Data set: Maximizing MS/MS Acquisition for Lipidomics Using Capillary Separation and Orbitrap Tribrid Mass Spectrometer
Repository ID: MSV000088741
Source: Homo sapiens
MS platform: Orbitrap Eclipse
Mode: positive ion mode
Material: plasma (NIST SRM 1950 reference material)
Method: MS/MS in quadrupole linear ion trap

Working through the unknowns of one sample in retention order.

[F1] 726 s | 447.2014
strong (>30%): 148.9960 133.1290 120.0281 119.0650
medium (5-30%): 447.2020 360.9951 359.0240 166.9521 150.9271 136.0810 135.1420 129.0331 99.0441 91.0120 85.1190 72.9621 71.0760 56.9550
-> Ion formula probably C24H31O8+. A better scan would help confirm this. Some main peaks are unassigned, so the spectrum may be mixed.

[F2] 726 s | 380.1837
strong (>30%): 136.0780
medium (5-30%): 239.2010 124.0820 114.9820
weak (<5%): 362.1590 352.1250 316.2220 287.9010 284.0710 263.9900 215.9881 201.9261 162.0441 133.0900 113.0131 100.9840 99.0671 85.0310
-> Ion formula probably C21H27NNaO4+. Another ion of the same compound would help confirm this. Some main peaks are unassigned, so the spectrum may be mixed.

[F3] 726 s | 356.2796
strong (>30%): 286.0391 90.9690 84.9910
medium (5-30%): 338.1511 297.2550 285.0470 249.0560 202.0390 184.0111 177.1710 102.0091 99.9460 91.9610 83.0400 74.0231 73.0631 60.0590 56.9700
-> Ion formula probably C20H38NO4+.

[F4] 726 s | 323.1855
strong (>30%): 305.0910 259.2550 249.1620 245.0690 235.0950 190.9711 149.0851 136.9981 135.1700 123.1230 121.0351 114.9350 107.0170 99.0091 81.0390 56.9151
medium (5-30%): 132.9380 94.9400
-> No formula scored well. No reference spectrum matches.

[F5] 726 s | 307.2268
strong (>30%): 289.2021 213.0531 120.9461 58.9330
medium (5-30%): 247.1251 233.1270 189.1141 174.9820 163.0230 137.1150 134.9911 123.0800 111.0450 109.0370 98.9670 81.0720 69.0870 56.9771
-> Ion formula probably C19H31O3+. Some main peaks are unassigned, so the spectrum may be mixed.

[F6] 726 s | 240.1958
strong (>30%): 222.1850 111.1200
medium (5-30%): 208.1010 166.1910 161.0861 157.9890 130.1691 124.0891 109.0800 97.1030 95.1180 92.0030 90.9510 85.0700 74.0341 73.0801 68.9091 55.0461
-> Ion formula C14H26NO2+; adduct and structure open.

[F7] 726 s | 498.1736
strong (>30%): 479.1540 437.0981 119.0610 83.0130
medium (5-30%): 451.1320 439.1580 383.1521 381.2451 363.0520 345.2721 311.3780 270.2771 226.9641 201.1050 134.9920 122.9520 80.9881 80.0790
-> No formula scored well. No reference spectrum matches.

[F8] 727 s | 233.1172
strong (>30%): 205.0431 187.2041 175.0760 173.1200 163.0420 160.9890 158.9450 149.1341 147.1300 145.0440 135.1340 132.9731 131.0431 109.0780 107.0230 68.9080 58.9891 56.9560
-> Ion formula probably C14H17O3+. Another ion of the same compound would help confirm this.

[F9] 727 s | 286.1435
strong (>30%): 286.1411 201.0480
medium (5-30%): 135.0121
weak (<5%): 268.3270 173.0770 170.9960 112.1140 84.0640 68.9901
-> Ion formula C17H20NO3+; adduct and structure open. Some main peaks are unassigned, so the spectrum may be mixed.

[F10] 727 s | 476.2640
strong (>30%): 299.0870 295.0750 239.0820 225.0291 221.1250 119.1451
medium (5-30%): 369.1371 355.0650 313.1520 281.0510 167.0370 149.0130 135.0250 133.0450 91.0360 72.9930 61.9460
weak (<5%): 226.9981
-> Likely siloxane background ion. A better scan would help confirm this. Estimated probability 0.93.

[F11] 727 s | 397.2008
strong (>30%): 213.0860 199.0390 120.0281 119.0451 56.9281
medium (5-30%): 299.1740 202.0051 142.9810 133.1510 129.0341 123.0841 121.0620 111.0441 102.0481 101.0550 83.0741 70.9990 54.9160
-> Ion formula C24H29O5+; adduct and structure open. A better scan would help confirm this. Some main peaks are unassigned, so the spectrum may be mixed.

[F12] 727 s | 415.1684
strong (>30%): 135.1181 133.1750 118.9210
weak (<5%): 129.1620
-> Ion formula probably C22H27N2O4S+. Some main peaks are unassigned, so the spectrum may be mixed.

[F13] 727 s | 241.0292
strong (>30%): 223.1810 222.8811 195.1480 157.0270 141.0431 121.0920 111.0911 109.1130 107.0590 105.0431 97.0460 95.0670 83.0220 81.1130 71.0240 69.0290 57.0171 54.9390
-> No formula scored well. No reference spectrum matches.

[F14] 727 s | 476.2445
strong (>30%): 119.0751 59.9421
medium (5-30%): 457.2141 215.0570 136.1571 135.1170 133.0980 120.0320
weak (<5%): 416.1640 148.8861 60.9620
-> Likely siloxane background ion. A better scan would help confirm this. Estimated probability 0.93.

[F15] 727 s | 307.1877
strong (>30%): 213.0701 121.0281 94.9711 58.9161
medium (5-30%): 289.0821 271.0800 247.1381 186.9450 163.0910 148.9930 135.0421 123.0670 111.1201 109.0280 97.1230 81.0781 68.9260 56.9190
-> Ion formula probably C16H28NaO4+. Another ion of the same compound would help confirm this.
